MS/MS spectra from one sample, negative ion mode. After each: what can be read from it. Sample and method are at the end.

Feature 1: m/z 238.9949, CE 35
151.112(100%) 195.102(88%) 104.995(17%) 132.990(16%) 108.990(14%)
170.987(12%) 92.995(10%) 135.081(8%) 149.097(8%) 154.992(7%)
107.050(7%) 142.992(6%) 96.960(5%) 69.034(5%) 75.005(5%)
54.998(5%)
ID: Best ion formula, uncertain: C6H2F7O2-. This scan alone may not settle the call. Some main peaks are unassigned, so the spectrum may be mixed. The spectrum may be mixed. Elutes at 501 s.

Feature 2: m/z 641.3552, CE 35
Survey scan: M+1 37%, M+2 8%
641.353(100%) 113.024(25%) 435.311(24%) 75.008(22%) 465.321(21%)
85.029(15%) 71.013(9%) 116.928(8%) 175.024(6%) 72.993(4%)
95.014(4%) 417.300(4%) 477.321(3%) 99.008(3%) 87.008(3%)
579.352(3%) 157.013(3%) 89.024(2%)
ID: Best ion formula, uncertain: C33H53O12-. (p = 0.81). Elutes at 499 s.
Annotated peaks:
- 71.013: C3H3O2-
- 72.993: C2HO3-
- 75.008: C2H3O3-
- 85.029: C4H5O2-
- 87.008: C3H3O3-
- 89.024: C3H5O3-
- 95.014: C5H3O2-
- 99.008: C4H3O3-
- 113.024: C5H5O3-
- 157.013: C6H5O5-
- 175.024: C6H7O6-
- 465.321: C27H45O6- (C6H8O6 lost)
- 579.352: C32H51O9- (CH2O3 lost)
- 641.353: C33H53O12- precursor

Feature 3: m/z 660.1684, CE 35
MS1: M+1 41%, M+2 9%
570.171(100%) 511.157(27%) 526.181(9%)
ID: Candidate ion formulas, none certain: C27H35NO16P- 0.29. Elutes at 504 s.

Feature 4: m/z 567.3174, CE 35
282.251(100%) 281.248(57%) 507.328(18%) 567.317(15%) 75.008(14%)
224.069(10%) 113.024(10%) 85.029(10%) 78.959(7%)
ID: C30H47O10-; most likely C30H48O10 as [M-H]-. No structure assigned. The spectrum may be mixed. Elutes at 496 s.

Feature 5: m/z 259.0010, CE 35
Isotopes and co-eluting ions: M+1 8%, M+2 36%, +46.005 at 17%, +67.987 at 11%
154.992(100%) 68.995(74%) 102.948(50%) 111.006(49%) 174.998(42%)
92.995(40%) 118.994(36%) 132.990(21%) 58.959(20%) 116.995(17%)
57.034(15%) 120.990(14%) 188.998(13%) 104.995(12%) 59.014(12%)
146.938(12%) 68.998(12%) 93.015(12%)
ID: Unassigned. Elutes at 497 s.

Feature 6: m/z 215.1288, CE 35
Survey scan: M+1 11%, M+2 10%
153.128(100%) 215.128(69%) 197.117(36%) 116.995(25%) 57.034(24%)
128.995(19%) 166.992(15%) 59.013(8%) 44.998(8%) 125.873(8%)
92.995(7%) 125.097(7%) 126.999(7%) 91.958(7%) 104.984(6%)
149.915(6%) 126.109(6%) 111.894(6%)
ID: [M-H]- of C11H20O4, probably Undecanedioic acid, O=C(O)CCCCCCCCCC(=O)O. (p = 0.70). Elutes at 484 s.
Annotated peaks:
- 44.998: CHO2- (C10H18O2 lost)
- 57.034: C3H5O- (C8H14O3 lost)
- 59.013: C2H3O2- acetate or sugar cross-ring ion
- 125.097: C8H13O- (C3H6O3 lost)
- 153.128: C10H17O- (CH2O3 lost)
- 197.117: C11H17O3- (H2O lost)
- 215.128: C11H19O4- precursor
Candidates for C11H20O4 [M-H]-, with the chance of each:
- Undecanedioic acid, O=C(O)CCCCCCCCCC(=O)O 70%
- something else 30%

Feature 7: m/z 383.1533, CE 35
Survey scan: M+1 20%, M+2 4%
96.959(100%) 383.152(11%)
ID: C19H27O6S-; most likely C19H28O6S as [M-H]-. No structure assigned. This scan alone may not settle the call. (p = 0.76). Elutes at 491 s.
Annotated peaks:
- 96.959: HO4S-
- 383.152: C19H27O6S- precursor
Candidates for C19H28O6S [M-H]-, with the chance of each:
- 3beta-sulfooxy-16alpha-hydroxy-androst-5-en-17-one, CC12CCC3C(CC=C4CC(OS(=O)(=O)O)CCC43C)C1CC(O)C2=O 18%
- CC12CCC3C(C(O)C=C4CC(OS(=O)(=O)O)CCC43C)C1CCC2=O 7%
- CC12CCC3C(CC=C4CC(O)(OS(=O)(=O)O)CCC43C)C1CCC2=O 3%
- 11-ketoetiocholanolone sulfate, CC12CC(=O)C3C(CCC4CC(OS(=O)(=O)O)CCC43C)C1CCC2=O 3%
- 19-hydroxy-17-oxoandrost-5-en-3-yl sulfuric acid, CC12CCC3C(CC=C4CC(OS(=O)(=O)O)CCC43CO)C1CCC2=O 3%
- something else 66%

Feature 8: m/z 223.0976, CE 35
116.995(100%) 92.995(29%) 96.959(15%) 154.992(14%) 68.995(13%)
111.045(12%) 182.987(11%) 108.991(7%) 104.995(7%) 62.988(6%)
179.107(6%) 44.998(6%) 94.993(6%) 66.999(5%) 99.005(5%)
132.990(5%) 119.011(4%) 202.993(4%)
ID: Best ion formula, uncertain: C12H15O4-. Some main peaks are unassigned, so the spectrum may be mixed. The spectrum may be mixed. Elutes at 488 s.

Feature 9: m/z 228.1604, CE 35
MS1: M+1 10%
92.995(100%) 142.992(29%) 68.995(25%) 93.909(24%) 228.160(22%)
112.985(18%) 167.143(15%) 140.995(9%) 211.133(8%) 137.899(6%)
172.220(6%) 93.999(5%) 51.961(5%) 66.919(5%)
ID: C12H22NO3-; most likely C12H23NO3 as [M-H]-. No structure assigned. Some main peaks are unassigned, so the spectrum may be mixed. Elutes at 473 s.

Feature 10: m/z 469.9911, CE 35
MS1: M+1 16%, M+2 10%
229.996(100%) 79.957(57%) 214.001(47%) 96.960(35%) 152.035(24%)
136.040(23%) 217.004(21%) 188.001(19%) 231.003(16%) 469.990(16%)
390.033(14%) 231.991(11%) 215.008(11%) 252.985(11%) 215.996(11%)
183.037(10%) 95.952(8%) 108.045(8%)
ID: [M+Na-2H]- of C15H13F2N3O7S2; best candidate, uncertain: COc1c(OS(=O)(=O)O)ccnc1CS(=O)c1nc2ccc(OC(F)F)cc2[nH]1. Another ion of the same compound would help confirm this. (p = 0.60). Elutes at 476 s.
Annotated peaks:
- 96.960: HO4S-
- 108.045: C6H6NO-
- 136.040: C7H6NO2-
- 215.996: C7H6NO5S-
- 231.991: C7H6NO6S-
- 390.033: C15H11F2N3NaO4S- (SO3 lost)
- 469.990: C15H11F2N3NaO7S2- precursor

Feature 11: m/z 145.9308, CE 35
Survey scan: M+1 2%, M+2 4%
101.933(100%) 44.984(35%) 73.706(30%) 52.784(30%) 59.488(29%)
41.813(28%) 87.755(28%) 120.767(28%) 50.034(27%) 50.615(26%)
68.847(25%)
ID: Reads as inorganic or metal-containing ion. This scan alone may not settle the call. (p = 0.78). Elutes at 484 s.

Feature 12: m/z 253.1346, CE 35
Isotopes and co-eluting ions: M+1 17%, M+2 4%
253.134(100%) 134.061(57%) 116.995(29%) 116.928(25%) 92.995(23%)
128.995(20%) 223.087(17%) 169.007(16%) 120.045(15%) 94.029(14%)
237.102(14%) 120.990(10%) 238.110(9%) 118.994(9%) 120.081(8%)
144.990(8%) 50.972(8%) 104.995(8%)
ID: The ion is C16H17N2O-. Elutes at 474 s.

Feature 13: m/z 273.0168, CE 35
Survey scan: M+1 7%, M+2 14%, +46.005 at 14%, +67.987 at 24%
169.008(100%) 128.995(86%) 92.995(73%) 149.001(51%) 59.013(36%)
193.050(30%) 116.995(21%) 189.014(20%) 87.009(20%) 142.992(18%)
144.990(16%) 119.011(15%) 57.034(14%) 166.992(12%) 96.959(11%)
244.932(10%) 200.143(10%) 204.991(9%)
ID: Losses from the precursor: HPO3 to 193.050. Elutes at 470 s.

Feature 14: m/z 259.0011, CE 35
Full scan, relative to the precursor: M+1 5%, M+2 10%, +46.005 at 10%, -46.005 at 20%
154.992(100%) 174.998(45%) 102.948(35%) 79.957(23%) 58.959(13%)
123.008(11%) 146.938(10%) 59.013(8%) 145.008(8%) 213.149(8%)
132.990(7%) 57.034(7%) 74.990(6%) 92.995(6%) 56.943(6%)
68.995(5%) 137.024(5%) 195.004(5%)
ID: Unassigned. Elutes at 476 s.

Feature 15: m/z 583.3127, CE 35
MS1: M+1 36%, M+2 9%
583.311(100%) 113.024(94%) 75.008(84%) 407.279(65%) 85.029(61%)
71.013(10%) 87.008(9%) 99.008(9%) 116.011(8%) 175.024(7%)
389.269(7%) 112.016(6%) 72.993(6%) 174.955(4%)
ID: Tentatively CC(CCC(=O)O)C1CCC2C3C(OC4OC(C(=O)O)C(O)C(O)C4O)C(O)C4CC(O)CCC4(C)C3CCC12C or a related isomer (C30H48O11, [M-H]-). (p = 0.51). Elutes at 481 s.
Annotated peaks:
- 71.013: C3H3O2-
- 72.993: C2HO3-
- 75.008: C2H3O3-
- 85.029: C4H5O2-
- 87.008: C3H3O3-
- 99.008: C4H3O3-
- 113.024: C5H5O3-
- 175.024: C6H7O6-
- 407.279: C24H39O5- (C6H8O6 lost)
- 583.311: C30H47O11- precursor
Candidates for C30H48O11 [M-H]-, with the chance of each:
- CC(CCC(=O)O)C1CCC2C3C(OC4OC(C(=O)O)C(O)C(O)C4O)C(O)C4CC(O)CCC4(C)C3CCC12C 14%
- Cholic acid glucuronide, CC(CCC(=O)O)C1CCC2C3C(O)CC4CC(OC5OC(C(=O)O)C(O)C(O)C5O)CCC4(C)C3CC(O)C12C 5%
- hyocholate 6-O-(beta-glucuronate), CC(CCC(=O)O)C1CCC2C3C(O)C(OC4OC(C(=O)O)C(O)C(O)C4O)C4CC(O)CCC4(C)C3CCC12C 4%
- hyocholoyl-24-O-(beta-glucuronate), CC(CCC(=O)OC1OC(C(=O)O)C(O)C(O)C1O)C1CCC2C3C(O)C(O)C4CC(O)CCC4(C)C3CCC12C 4%
- something else 73%

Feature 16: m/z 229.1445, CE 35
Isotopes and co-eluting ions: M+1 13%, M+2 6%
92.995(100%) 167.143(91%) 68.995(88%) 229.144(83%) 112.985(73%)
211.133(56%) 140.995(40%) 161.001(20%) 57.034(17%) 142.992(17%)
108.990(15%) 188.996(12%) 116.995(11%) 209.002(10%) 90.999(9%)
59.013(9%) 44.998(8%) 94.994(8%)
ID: The ion is C12H21O4-. Some main peaks are unassigned, so the spectrum may be mixed. Elutes at 503 s.

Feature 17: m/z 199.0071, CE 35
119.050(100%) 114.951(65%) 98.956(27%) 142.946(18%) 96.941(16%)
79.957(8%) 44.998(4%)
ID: C8H7O4S-; most likely C8H8O4S as [M-H]-. No structure assigned. Some main peaks are unassigned, so the spectrum may be mixed. The spectrum may be mixed. Elutes at 475 s.

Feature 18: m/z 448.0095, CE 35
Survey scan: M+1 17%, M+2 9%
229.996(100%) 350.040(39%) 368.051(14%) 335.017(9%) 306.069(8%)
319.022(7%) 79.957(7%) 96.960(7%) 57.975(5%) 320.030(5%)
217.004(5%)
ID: Tentatively COc1c(OS(=O)(=O)O)ccnc1CS(=O)c1nc2ccc(OC(F)F)cc2[nH]1 or a related isomer (C15H13F2N3O7S2, [M-H]-). (p = 0.53). Elutes at 473 s.
Annotated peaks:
- 57.975: CNS-
- 96.960: HO4S-
- 306.069: C14H10F2N3O3- (CH2O4S2 lost)
- 368.051: C15H12F2N3O4S- (SO3 lost)
Candidates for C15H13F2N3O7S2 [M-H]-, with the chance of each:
- COc1c(OS(=O)(=O)O)ccnc1CS(=O)c1nc2ccc(OC(F)F)cc2[nH]1 38%
- something else 62%

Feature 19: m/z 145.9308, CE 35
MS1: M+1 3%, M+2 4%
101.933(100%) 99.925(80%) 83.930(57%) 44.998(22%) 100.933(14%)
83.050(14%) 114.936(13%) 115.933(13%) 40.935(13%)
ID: Reads as inorganic or metal-containing ion. (p = 0.80). Elutes at 481 s.

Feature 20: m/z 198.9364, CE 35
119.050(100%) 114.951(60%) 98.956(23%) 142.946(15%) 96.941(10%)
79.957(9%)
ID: Reads as inorganic or metal-containing ion. (p = 0.80) The spectrum may be mixed. Elutes at 475 s.

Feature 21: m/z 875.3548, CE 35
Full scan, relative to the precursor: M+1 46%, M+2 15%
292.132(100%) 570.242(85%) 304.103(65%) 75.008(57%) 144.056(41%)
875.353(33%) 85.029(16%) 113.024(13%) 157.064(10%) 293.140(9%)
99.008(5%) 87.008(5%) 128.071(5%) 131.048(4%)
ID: Best ion formula, uncertain: C43H49F2N8O10-. (p = 0.61). Elutes at 502 s.
Annotated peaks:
- 75.008: C2H3O3-
- 85.029: C4H5O2-
- 87.008: C3H3O3-
- 128.071: C6H10NO2-
- 293.140: C14H18FN4O2-
- 875.353: C43H49F2N8O10- precursor

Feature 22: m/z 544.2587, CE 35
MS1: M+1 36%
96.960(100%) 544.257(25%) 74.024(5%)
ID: Best ion formula, uncertain: C26H42NO9S-. (p = 0.81). Elutes at 494 s.
Annotated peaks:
- 74.024: C2H4NO2-
- 96.960: HO4S-
- 544.257: C26H42NO9S- precursor
Candidates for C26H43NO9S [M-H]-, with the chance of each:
- CC(CCC(=O)NCC(=O)O)C1CCC2C3C(OS(=O)(=O)O)CC4CC(O)CCC4(C)C3CC(O)C12C 8%
- Cholane glycine derivative, CC(CCC(=O)NCC(=O)O)C1CCC2C3C(O)CC4CC(O)CCC4(C)C3CC(OS(=O)(=O)O)C12C 5%
- CC(CCC(=O)ONCC(=O)O)C1CCC2C3C(OS(=O)(=O)O)CC4CCCCC4(C)C3CC(O)C12C 4%
- something else 83%

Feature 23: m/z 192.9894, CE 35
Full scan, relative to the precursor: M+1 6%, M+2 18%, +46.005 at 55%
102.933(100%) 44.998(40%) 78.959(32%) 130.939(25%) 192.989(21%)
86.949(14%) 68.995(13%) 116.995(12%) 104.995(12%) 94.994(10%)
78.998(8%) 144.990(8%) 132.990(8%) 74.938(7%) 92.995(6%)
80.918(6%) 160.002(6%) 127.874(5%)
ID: Best ion formula, uncertain: C5F7-. Another ion of the same compound would help confirm this. Some main peaks are unassigned, so the spectrum may be mixed. Elutes at 498 s.

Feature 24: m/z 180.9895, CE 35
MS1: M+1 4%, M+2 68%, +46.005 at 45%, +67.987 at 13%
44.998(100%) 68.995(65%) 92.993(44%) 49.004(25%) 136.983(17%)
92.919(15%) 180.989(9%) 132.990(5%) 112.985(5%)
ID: The ion is C4F7-. Another ion of the same compound would help confirm this. Some main peaks are unassigned, so the spectrum may be mixed. Elutes at 489 s.

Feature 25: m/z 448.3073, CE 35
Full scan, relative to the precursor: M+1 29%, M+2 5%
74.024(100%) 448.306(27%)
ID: Likely Glycoursodeoxycholic acid, CC(CCC(=O)NCC(=O)O)C1CCC2C3C(O)CC4CC(O)CCC4(C)C3CCC12C or a close isomer (C26H43NO5, [M-H]-). Likely class: Steroids and steroid derivatives. (p = 0.84). Elutes at 499 s.
Annotated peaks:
- 74.024: C2H4NO2-
- 448.306: C26H42NO5- precursor
Candidates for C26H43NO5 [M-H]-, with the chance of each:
- glycodeoxycholic acid, CC(CCC(=O)NCC(=O)O)C1CCC2C3CCC4CC(O)CCC4(C)C3CC(O)C12C 30%
- Glycoursodeoxycholic acid, CC(CCC(=O)NCC(=O)O)C1CCC2C3C(O)CC4CC(O)CCC4(C)C3CCC12C 17%
- Glycohyodeoxycholic acid, CC(CCC(=O)NCC(=O)O)C1CCC2C3CC(O)C4CC(O)CCC4(C)C3CCC12C 15%
- something else 38%

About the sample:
Organism: Homo sapiens
Mass spectrometer: Thermo Orbitrap Fusion Lumos Tribrid
This injection: treatment: CD19 CAR T cell therapy; time: day 28 after CAR T infusion; material: bone marrow serum; clinical group: leukemia, short-term responder to CD19 CAR T therapy; method: reversed-phase negative; sample source: Bone marrow serum
Data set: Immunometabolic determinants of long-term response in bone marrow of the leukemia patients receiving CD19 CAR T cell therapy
